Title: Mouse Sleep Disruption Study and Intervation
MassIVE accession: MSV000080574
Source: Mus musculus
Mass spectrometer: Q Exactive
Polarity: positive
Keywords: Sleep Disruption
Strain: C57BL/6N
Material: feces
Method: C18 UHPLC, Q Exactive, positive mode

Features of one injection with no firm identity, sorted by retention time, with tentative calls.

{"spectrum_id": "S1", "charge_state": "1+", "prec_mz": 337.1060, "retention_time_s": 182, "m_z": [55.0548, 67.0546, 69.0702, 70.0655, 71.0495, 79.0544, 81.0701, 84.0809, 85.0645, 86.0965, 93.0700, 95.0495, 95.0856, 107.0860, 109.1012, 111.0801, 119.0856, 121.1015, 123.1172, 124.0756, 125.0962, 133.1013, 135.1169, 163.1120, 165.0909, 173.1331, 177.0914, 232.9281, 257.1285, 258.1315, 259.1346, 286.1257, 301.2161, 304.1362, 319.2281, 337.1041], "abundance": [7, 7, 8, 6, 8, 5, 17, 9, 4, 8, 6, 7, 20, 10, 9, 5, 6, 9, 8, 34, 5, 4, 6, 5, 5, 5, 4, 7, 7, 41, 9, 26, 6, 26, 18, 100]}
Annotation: Low-mass fragments fit 135.1169 C10H15+, 133.1013 C10H13+, 123.1172 C9H15+, 121.1015 C9H13+, 119.0856 C9H11+, 109.1012 C8H13+, 107.0860 C8H11+, 95.0856 C7H11+, 95.0495 C6H7O+, 93.0700 C7H9+, 86.0965 C5H12N+, 84.0809 C5H10N+, 81.0701 C6H9+, 79.0544 C6H7+, 71.0495 C4H7O+, 70.0655 C4H8N+, 69.0702 C5H9+, 67.0546 C5H7+, 55.0548 C4H7+. Commonly read as 86.0965 (leucine or isoleucine immonium), 84.0809 (lysine or pipecolate immonium), though other structures fit.

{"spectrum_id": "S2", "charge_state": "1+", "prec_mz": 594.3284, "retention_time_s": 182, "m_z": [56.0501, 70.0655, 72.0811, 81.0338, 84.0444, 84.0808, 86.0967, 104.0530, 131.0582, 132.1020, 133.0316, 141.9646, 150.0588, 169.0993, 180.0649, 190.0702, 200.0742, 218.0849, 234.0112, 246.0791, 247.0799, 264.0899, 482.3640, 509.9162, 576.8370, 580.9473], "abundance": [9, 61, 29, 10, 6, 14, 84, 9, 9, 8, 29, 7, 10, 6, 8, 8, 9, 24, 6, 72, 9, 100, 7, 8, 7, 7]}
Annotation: Low-mass fragments fit 86.0967 C5H12N+, 84.0808 C5H10N+, 84.0444 C4H6NO+, 72.0811 C4H10N+, 70.0655 C4H8N+, 56.0501 C3H6N+. Commonly read as 86.0967 (leucine or isoleucine immonium), 70.0655 (proline immonium), though other structures fit. Formula candidates: C28H52NO10S+ (score 0.13, explains 94%).

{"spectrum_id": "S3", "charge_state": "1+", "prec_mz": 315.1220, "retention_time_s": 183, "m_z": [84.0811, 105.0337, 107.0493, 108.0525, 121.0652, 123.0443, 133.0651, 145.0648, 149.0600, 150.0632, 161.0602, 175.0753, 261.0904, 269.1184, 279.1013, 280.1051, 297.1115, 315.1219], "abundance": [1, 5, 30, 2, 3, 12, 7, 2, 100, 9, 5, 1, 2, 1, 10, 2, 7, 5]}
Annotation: Ion C18H19O5+, likely [M+H]+ of C18H18O5; structure open. Class: Furanoid lignans.
Chance of each structure for C18H18O5 [M+H]+: 4-Hydroxyenterolactone, O=C1OCC(Cc2cccc(O)c2)C1Cc1ccc(O)c(O)c1 (0.23); 4'-Hydroxyenterolactone, O=C1OCC(Cc2ccc(O)c(O)c2)C1Cc1cccc(O)c1 (0.20); 5-Hydroxyenterolactone, O=C1OCC(Cc2cccc(O)c2)C1Cc1cc(O)cc(O)c1 (0.06); 2'-Hydroxyenterolactone, O=C1OCC(Cc2cccc(O)c2O)C1Cc1cccc(O)c1 (0.05); other (0.46)
Fragment ions: 315.1219 precursor; 297.1115 C18H17O4+ (loss of H2O); 279.1013 C18H15O3+ (loss of 2 H2O); 161.0602 C10H9O2+; 149.0600 C9H9O2+; 133.0651 C9H9O+; 123.0443 C7H7O2+; 107.0493 C7H7O+; 105.0337 C7H5O+
